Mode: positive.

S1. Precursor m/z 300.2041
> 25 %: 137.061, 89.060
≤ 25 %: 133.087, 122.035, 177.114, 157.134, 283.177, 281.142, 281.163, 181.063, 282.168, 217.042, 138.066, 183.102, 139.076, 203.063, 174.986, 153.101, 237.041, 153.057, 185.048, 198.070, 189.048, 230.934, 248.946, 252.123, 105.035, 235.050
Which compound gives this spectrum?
[M+NH4]+ of C12H26O7, probably Hexaethylene glycol, OCCOCCOCCOCCOCCOCCO. Likely class: Organooxygen compounds. Estimated probability 0.88. It comes off at 2.1 min.
Chance of each structure for C12H26O7 [M+NH4]+: Hexaethylene glycol, OCCOCCOCCOCCOCCOCCO, p=0.88; something else, p=0.12

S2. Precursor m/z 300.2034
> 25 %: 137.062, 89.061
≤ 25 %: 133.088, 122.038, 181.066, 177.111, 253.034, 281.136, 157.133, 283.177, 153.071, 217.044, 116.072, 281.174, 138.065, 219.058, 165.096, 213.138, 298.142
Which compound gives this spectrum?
[M+NH4]+ of C12H26O7, probably Hexaethylene glycol, OCCOCCOCCOCCOCCOCCO. Likely class: Organooxygen compounds. Estimated probability 0.90. It comes off at 2.1 min.
Chance of each structure for C12H26O7 [M+NH4]+: Hexaethylene glycol, OCCOCCOCCOCCOCCOCCO, p=0.90; something else, p=0.10

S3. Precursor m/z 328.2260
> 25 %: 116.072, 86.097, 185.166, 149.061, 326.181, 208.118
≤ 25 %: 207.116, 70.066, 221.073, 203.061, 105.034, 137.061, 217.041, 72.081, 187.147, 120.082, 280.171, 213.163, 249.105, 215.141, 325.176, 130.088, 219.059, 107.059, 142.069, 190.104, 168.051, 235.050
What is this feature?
Likely formula C16H29N3O4 ([M+H]+, ion C16H30N3O4+). Likely class: Carboxylic acids and derivatives. Estimated probability 0.76. It comes off at 2.1 min.
Chance of each structure for C16H29N3O4 [M+H]+: Leu-Val-Pro, CC(C)CC(N)C(=O)NC(C(=O)N1CCCC1C(=O)O)C(C)C, p=0.19; Ile-Val-Pro, CCC(C)C(N)C(=O)NC(C(=O)N1CCCC1C(=O)O)C(C)C, p=0.15; Val-Leu-Pro, CC(C)CC(NC(=O)C(N)C(C)C)C(=O)N1CCCC1C(=O)O, p=0.08; Val-Ile-Pro, CCC(C)C(NC(=O)C(N)C(C)C)C(=O)N1CCCC1C(=O)O, p=0.08; something else, p=0.50

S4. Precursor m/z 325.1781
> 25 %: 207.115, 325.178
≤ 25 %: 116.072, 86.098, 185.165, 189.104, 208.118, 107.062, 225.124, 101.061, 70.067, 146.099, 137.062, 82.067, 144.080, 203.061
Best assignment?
Low-mass fragments fit 116.072 C5H10NO2+, 86.098 C5H12N+. Possible markers: 86.098 (leucine or isoleucine immonium). Tentative formulas, best first: C16H25N2O5+ (score 0.12, explains 84%). It comes off at 2.1 min.

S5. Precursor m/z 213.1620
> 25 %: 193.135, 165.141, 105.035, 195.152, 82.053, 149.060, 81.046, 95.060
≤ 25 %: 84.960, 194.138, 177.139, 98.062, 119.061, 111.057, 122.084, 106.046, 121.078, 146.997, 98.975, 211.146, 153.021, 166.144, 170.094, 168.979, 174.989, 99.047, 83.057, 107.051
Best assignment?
Losses from the precursor: H2O to 195.152. Likely formula C11H20N2O2 ([M+H]+, ion C11H21N2O2+). Estimated probability 0.95. It comes off at 2.2 min.

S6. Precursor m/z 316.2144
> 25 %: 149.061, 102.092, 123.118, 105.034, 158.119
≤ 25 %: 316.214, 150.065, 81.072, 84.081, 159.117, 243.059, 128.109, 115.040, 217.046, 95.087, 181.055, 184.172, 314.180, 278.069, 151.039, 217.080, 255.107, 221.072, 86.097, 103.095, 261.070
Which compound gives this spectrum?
Likely formula C16H29NO5 ([M+H]+, ion C16H30NO5+). Likely class: Fatty Acyls. Estimated probability 0.86. It comes off at 2.3 min.
Chance of each structure for C16H29NO5 [M+H]+: COC(=O)CCC(=O)OCCN1C(C)(C)CC(O)CC1(C)C, p=0.21; COC(=O)CCC(=O)OC1CC(C)(C)N(CCO)C(C)(C)C1 (in silico), p=0.06; something else, p=0.73

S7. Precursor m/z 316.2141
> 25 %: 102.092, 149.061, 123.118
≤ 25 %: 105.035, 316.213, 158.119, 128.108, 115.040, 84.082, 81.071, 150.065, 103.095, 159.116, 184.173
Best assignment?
Likely formula C16H29NO5 ([M+H]+, ion C16H30NO5+). Likely class: Fatty Acyls. Estimated probability 0.88. It comes off at 2.3 min.
Chance of each structure for C16H29NO5 [M+H]+: COC(=O)CCC(=O)OCCN1C(C)(C)CC(O)CC1(C)C, p=0.21; COC(=O)CCC(=O)OC1CC(C)(C)N(CCO)C(C)(C)C1 (in silico), p=0.06; something else, p=0.73

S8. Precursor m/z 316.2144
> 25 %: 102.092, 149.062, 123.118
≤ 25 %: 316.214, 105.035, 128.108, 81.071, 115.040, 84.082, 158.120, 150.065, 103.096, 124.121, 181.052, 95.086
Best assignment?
Likely formula C16H29NO5 ([M+H]+, ion C16H30NO5+). Likely class: Fatty Acyls. Estimated probability 0.88. It comes off at 2.3 min.
Chance of each structure for C16H29NO5 [M+H]+: COC(=O)CCC(=O)OCCN1C(C)(C)CC(O)CC1(C)C, p=0.21; COC(=O)CCC(=O)OC1CC(C)(C)N(CCO)C(C)(C)C1 (in silico), p=0.06; something else, p=0.73

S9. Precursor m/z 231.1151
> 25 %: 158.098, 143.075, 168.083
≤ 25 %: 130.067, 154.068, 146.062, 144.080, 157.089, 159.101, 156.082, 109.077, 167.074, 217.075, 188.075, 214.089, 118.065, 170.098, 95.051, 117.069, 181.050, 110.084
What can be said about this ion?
[M+H]+ of C13H14N2O2, probably Tetrahydroharman-3-carboxylic acid, CC1NC(C(=O)O)Cc2c1[nH]c1ccccc21. Likely class: Harmala alkaloids. Estimated probability 0.85. It comes off at 2.4 min.
Chance of each structure for C13H14N2O2 [M+H]+: Tetrahydroharman-3-carboxylic acid, CC1NC(C(=O)O)Cc2c1[nH]c1ccccc21, p=0.85; something else, p=0.15

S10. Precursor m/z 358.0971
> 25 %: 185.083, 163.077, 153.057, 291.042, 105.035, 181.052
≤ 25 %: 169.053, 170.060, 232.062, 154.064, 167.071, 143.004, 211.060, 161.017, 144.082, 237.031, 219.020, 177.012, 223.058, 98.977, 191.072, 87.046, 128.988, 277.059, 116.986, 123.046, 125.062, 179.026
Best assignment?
Low-mass fragments fit 87.046 C4H7O2+. Tentative formulas, best first: C15H20NO7S+ (score 0.26, explains 96%). It comes off at 2.5 min.

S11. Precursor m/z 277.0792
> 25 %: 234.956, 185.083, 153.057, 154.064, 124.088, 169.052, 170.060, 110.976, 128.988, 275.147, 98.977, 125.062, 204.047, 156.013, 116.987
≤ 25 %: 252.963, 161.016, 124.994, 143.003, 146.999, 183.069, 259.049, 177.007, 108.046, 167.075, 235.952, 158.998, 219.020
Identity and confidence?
Likely formula C12H12N4O2S ([M+H]+, ion C12H13N4O2S+). Likely class: Benzene and substituted derivatives. This scan alone may not settle the call. Estimated probability 0.73. It comes off at 2.5 min.

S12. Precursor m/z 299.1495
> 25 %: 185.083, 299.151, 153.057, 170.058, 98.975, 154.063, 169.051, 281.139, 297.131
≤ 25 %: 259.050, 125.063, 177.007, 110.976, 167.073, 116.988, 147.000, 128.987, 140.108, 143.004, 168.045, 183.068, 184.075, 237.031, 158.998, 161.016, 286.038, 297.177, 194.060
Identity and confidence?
Losses from the precursor: H2O to 281.139. It comes off at 2.5 min.

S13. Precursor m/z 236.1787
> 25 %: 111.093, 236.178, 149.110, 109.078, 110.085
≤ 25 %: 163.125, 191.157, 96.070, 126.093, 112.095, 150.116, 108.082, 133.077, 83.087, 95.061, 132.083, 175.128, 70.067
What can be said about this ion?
Losses from the precursor: CH3NO to 191.157. Low-mass fragments fit 109.078 C6H9N2+, 83.087 C6H11+. Tentative formulas, best first: C13H22N3O+ (score 0.46, explains 88%). It comes off at 2.5 min.

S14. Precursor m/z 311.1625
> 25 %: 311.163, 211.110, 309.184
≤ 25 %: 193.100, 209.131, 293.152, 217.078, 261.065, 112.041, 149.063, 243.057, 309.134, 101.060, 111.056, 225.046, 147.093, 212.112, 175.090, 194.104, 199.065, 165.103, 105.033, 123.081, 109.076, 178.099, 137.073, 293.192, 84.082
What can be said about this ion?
Losses from the precursor: H2O to 293.152. Best ion formula, uncertain: C15H23N2O5+. Estimated probability 0.59. It comes off at 2.6 min.

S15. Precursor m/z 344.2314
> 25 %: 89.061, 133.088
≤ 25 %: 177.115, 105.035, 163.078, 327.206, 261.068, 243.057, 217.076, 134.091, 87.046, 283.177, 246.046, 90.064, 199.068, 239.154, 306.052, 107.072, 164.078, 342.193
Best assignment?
Losses from the precursor: NH3 to 327.206. Tentatively heptaethylene glycol, OCCOCCOCCOCCOCCOCCOCCO (C14H30O8, [M+NH4]+). This scan alone may not settle the call. Estimated probability 0.70. It comes off at 2.6 min.
Chance of each structure for C14H30O8 [M+NH4]+: heptaethylene glycol, OCCOCCOCCOCCOCCOCCOCCO, p=0.70; something else, p=0.30

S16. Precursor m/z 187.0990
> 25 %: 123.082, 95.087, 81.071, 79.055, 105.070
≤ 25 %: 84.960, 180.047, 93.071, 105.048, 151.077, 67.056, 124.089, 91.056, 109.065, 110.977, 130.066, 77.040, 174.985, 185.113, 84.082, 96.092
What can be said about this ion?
Likely formula C9H14O4 ([M+H]+, ion C9H15O4+). This scan alone may not settle the call. Estimated probability 0.90. It comes off at 2.6 min.

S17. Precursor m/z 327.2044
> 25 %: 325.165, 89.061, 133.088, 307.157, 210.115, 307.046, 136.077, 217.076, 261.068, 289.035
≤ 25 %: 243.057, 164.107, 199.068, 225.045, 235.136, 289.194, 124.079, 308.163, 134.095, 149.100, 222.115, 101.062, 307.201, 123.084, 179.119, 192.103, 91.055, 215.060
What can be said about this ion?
The ion is C14H31O8+. This scan alone may not settle the call. Some main peaks are unassigned, so the spectrum may be mixed. It comes off at 2.6 min.

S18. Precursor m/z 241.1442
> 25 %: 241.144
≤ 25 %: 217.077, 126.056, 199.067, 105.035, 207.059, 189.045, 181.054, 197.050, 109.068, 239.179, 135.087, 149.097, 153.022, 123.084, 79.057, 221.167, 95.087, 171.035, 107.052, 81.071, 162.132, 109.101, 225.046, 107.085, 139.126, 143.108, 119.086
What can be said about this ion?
Losses from the precursor: C5H8O4 to 109.101, C6H10O4 to 95.087. Low-mass fragments fit 139.126 C8H15N2+, 95.087 C7H11+, 81.071 C6H9+, 79.057 C6H7+. It comes off at 2.6 min.

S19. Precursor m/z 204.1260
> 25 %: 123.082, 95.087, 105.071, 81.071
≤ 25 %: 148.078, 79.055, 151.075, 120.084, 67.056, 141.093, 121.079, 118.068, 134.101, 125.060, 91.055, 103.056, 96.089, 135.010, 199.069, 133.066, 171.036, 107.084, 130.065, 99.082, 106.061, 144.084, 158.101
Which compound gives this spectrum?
Likely formula C9H14O4 ([M+NH4]+, ion C9H18NO4+). This scan alone may not settle the call. Estimated probability 0.72. It comes off at 2.6 min.

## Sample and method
Organism: Homo sapiens
Instrument: impact
Sample metadata: method: C18 reverse phase, positive ESI, Bruker Maxis Impact; extract: methanol-water (1:1); material: feces; clinical group: type 1 diabetes
Study: SEED Grants - - Fecal
Keywords: GNPS, SEED Grants, Metabolomics, Fecal
Repository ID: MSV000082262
